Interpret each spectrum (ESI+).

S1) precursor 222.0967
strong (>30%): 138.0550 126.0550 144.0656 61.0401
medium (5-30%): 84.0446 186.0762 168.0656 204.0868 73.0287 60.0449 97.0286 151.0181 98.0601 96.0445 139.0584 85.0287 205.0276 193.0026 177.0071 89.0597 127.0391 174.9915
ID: Likely N-acetylglucosamine, CC(=O)NC1C(O)OC(CO)C(O)C1O or a close isomer (C8H15NO6, [M+H]+). Class: Organooxygen compounds. Retention time: 21 s.
Peaks: 60.0449 C2H6NO+; 73.0287 C3H5O2+; 84.0446 C4H6NO+; 85.0287 C4H5O2+; 89.0597 C4H9O2+; 96.0445 C5H6NO+; 97.0286 C5H5O2+; 98.0601 C5H8NO+; 126.0550 C6H8NO2+; 127.0391 C6H7O3+; 138.0550 C7H8NO2+; 144.0656 C6H10NO3+; 168.0656 C8H10NO3+; 186.0762 C8H12NO4+; 204.0868 C8H14NO5+

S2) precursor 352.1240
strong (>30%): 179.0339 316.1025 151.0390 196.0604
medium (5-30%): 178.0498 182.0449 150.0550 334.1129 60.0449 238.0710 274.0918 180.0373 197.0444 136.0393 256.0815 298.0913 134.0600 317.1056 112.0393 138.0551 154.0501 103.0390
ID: [M+H]+ of C13H21NO10; a weak lead is N-Acetyl-9-O-acetylneuraminic acid, CC(=O)NC1C(O)CC(O)(C(=O)O)OC1C(O)C(O)COC(C)=O or something close to it. Class: Organooxygen compounds. Retention time: 22 s.
Peaks: 60.0449 C2H6NO+; 103.0390 C4H7O3+; 112.0393 C5H6NO2+; 134.0600 C8H8NO+; 136.0393 C7H6NO2+; 138.0551 C7H8NO2+; 150.0550 C8H8NO2+; 151.0390 C8H7O3+; 154.0501 C7H8NO3+; 178.0498 C9H8NO3+; 179.0339 C9H7O4+; 182.0449 C8H8NO4+; 238.0710 C11H12NO5+; 256.0815 C11H14NO6+; 274.0918 C11H16NO7+; 298.0913 C13H16NO7+; 316.1025 C13H18NO8+; 334.1129 C13H20NO9+
Chance of each structure for C13H21NO10 [M+H]+: N-Acetyl-9-O-acetylneuraminic acid, CC(=O)NC1C(O)CC(O)(C(=O)O)OC1C(O)C(O)COC(C)=O, p=0.38; 7-O-Acetyl-N-acetylneuraminic acid, CC(=O)NC1C(O)CC(O)(C(=O)O)OC1C(OC(C)=O)C(O)CO, p=0.07; CC(=O)OCC(O)C(O)C1OC(O)(C(=O)O)CC(O)(C(C)=O)C1N, p=0.04; CC(=O)NC1C(OC(C)=O)CC(O)(C(=O)O)OC1C(O)C(O)CO, p=0.04; not listed, p=0.47

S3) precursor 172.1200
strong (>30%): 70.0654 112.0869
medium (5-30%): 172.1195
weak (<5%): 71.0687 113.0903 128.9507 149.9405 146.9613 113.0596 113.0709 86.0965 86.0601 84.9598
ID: Ion C6H14N5O+, likely [M+H]+ of C6H13N5O; structure open. Retention time: 23 s.
Peaks: 70.0654 C4H8N+; 112.0869 C5H10N3+; 172.1195 C6H14N5O+ precursor

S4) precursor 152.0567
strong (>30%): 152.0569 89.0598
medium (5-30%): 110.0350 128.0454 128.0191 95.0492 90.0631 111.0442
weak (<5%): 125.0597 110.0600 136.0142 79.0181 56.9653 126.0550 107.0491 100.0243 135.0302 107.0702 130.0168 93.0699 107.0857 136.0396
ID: Ion formula C5H6N5O+; adduct and structure open. Retention time: 24 s.

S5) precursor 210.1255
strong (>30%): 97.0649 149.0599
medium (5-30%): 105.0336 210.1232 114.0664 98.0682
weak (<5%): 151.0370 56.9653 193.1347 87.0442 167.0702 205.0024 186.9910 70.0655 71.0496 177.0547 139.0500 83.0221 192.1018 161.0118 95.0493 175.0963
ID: Ion C10H16N3O2+, likely [M+H]+ of C10H15N3O2; structure open. Retention time: 26 s.
Peaks: 97.0649 C6H9O+; 105.0336 C7H5O+; 114.0664 C4H8N3O+; 149.0599 C9H9O2+; 210.1232 C10H16N3O2+ precursor

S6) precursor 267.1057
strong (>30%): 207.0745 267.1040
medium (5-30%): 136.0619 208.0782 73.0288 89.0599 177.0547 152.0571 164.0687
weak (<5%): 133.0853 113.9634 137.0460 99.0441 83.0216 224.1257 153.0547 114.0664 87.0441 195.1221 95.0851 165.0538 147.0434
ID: By mass alone: 89.0599 C4H9O2+, 73.0288 C3H5O2+. Formula: undetermined. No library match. Retention time: 28 s.

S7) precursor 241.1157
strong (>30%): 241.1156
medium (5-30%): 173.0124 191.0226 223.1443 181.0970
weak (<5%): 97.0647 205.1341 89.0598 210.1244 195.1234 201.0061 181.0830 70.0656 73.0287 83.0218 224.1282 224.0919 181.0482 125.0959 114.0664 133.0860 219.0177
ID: By mass alone: 89.0598 C4H9O2+, 73.0287 C3H5O2+, 70.0656 C4H8N+. Formula: undetermined. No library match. Retention time: 28 s.

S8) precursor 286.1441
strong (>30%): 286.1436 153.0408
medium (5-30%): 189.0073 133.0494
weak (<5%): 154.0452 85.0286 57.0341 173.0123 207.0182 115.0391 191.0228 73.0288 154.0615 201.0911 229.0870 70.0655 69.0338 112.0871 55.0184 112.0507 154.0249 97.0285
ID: Ion formula probably C17H20NO3+. A better scan would help confirm this. Retention time: 29 s.

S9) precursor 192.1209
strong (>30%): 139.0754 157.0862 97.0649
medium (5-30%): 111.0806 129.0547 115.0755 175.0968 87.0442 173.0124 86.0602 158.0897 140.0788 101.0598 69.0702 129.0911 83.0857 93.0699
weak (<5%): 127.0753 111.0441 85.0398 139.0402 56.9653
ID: Formula: undetermined. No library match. Retention time: 30 s.

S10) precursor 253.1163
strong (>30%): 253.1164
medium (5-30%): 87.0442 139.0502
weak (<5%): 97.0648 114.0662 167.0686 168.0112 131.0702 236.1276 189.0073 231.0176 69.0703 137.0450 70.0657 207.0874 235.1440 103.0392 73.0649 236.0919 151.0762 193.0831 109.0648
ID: Ion formula probably C12H17N2O4+. A better scan would help confirm this. Retention time: 33 s.
Peaks: 69.0703 C5H9+; 70.0657 C4H8N+; 73.0649 C4H9O+; 87.0442 C4H7O2+; 97.0648 C6H9O+; 103.0392 C4H7O3+; 109.0648 C7H9O+; 131.0702 C6H11O3+; 139.0502 C6H7N2O2+; 151.0762 C9H11O2+; 236.0919 C12H14NO4+; 253.1164 C12H17N2O4+ precursor

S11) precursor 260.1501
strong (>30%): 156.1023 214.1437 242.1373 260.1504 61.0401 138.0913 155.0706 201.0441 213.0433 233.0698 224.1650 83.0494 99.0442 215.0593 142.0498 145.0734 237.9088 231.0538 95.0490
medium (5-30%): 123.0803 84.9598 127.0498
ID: Ion C12H22NO5+, likely [M+H]+ of C12H21NO5; structure open. Retention time: 33 s.
Peaks: 83.0494 C5H7O+; 95.0490 C6H7O+; 99.0442 C5H7O2+; 123.0803 C8H11O+; 138.0913 C8H12NO+; 142.0498 C6H8NO3+; 155.0706 C8H11O3+; 156.1023 C8H14NO2+; 214.1437 C11H20NO3+; 242.1373 C12H20NO4+; 260.1504 C12H22NO5+ precursor

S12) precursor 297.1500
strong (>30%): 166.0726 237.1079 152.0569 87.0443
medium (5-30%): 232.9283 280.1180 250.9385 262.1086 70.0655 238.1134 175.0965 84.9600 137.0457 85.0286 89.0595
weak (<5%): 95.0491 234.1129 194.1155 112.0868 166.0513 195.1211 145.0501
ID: By mass alone: 89.0595 C4H9O2+, 87.0443 C4H7O2+, 85.0286 C4H5O2+, 70.0655 C4H8N+. Formula: undetermined. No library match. Retention time: 34 s.

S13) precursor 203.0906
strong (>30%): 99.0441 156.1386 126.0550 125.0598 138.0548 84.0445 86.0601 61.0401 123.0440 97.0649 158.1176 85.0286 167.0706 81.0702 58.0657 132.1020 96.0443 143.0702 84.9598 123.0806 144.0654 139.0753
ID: Precursor loses 2 H2O to 167.0706, C2H4O2 to 143.0702, CH2O2 + H2O to 139.0753. By mass alone: 144.0654 C6H10NO3+, 86.0601 C4H8NO+, 85.0286 C4H5O2+, 84.0445 C4H6NO+, 81.0702 C6H9+, 58.0657 C3H8N+. Formula: undetermined. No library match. Retention time: 34 s.

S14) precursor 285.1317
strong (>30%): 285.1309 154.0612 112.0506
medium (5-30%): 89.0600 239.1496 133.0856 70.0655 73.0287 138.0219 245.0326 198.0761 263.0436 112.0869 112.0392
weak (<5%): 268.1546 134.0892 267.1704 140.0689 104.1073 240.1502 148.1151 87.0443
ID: By mass alone: 112.0392 C5H6NO2+, 89.0600 C4H9O2+, 73.0287 C3H5O2+, 70.0655 C4H8N+. Formula: undetermined. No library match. Retention time: 36 s.

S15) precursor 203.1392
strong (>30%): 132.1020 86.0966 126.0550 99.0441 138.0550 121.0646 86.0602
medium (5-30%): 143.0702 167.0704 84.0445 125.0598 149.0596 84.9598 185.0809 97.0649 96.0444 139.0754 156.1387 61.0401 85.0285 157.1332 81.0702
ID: Ion C9H19N2O3+, likely [M+H]+ of C9H18N2O3; structure open. Retention time: 39 s.
Peaks: 81.0702 C6H9+; 84.0445 C4H6NO+; 85.0285 C4H5O2+; 86.0602 C4H8NO+; 86.0966 C5H12N+; 96.0444 C5H6NO+; 97.0649 C6H9O+; 99.0441 C5H7O2+; 121.0646 C8H9O+; 125.0598 C7H9O2+; 126.0550 C6H8NO2+; 132.1020 C6H14NO2+; 139.0754 C8H11O2+; 143.0702 C7H11O3+; 157.1332 C8H17N2O+
Chance of each structure for C9H18N2O3 [M+H]+: Ala-Leu, CC(C)CC(NC(=O)C(C)N)C(=O)O, p=0.26; Ala-Ile, CCC(C)C(NC(=O)C(C)N)C(=O)O, p=0.11; H-Beta-Ala-Leu-OH, CC(C)CC(NC(=O)CCN)C(=O)O, p=0.10; not listed, p=0.53

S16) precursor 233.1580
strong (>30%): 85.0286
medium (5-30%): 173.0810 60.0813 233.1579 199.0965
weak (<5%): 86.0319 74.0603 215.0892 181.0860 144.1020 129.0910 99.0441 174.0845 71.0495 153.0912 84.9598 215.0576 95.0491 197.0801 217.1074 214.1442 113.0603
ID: Ion formula probably C11H22NO4+. What was isolated is the M+1 isotope of that ion. Retention time: 41 s.

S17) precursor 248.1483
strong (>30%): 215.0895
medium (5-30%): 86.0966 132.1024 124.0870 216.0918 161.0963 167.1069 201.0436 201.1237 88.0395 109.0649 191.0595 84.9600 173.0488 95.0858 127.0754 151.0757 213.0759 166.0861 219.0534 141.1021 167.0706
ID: Ion formula probably C11H22NO5+. A better scan would help confirm this. Retention time: 41 s.

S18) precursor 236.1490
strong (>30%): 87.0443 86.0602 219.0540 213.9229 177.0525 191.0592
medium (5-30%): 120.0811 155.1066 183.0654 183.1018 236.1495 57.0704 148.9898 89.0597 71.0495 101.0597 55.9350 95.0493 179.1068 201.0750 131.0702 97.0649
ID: Ion formula probably C10H22NO5+. Retention time: 41 s.
Peaks: 57.0704 C4H9+; 71.0495 C4H7O+; 86.0602 C4H8NO+; 87.0443 C4H7O2+; 89.0597 C4H9O2+; 95.0493 C6H7O+; 97.0649 C6H9O+; 101.0597 C5H9O2+; 120.0811 C8H10N+; 131.0702 C6H11O3+; 155.1066 C9H15O2+; 183.1018 C10H15O3+; 236.1495 C10H22NO5+ precursor
Chance of each structure for C10H21NO5 [M+H]+: 2-[2-(2-hydroxyethoxy)ethoxy]ethyl 4-aminobutanoate, NCCCC(=O)OCCOCCOCCO, p=0.44; not listed, p=0.56

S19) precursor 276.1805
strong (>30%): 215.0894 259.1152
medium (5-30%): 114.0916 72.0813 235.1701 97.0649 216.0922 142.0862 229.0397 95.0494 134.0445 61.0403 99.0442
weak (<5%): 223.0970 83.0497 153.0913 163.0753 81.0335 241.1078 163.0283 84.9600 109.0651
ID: Ion formula probably C13H26NO5+. A better scan would help confirm this. Some main peaks are unassigned, so the spectrum may be mixed. Retention time: 42 s.

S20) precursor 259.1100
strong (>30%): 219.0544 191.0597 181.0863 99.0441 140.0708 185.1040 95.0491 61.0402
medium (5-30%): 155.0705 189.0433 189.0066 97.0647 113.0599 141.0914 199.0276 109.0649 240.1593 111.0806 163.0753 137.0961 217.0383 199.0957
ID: By mass alone: 141.0914 C8H13O2+. Formula: undetermined. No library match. Retention time: 43 s.

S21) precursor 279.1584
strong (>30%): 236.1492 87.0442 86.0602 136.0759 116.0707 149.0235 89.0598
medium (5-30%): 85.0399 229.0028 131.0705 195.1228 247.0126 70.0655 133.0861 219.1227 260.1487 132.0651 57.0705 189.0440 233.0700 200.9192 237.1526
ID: By mass alone: 116.0707 C5H10NO2+, 89.0598 C4H9O2+, 87.0442 C4H7O2+, 86.0602 C4H8NO+, 85.0399 C3H5N2O+, 70.0655 C4H8N+, 57.0705 C4H9+. Formula: undetermined. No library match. Retention time: 44 s.

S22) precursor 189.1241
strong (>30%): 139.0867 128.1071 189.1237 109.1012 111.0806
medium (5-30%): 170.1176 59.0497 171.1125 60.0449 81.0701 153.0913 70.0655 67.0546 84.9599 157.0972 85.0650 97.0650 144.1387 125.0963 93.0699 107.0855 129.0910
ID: Ion formula probably C8H17N2O3+. A better scan would help confirm this. Retention time: 45 s.
Peaks: 59.0497 C3H7O+; 60.0449 C2H6NO+; 67.0546 C5H7+; 70.0655 C4H8N+; 81.0701 C6H9+; 85.0650 C5H9O+; 93.0699 C7H9+; 97.0650 C6H9O+; 111.0806 C7H11O+; 128.1071 C7H14NO+; 129.0910 C7H13O2+; 139.0867 C7H11N2O+; 157.0972 C7H13N2O2+; 171.1125 C8H15N2O2+; 189.1237 C8H17N2O3+ precursor
Chance of each structure for C8H16N2O3 [M+H]+: Gly-Leu, CC(C)CC(NC(=O)CN)C(=O)O, p=0.29; not listed, p=0.71

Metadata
Source: Homo sapiens
Instrument: Q Exactive
Study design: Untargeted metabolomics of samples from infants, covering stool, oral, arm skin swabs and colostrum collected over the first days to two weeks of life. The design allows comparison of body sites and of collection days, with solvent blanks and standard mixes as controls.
Material: oral cavity swab
Extract: ethanol-water (9:1)
Method: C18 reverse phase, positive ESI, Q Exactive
Time: day 8
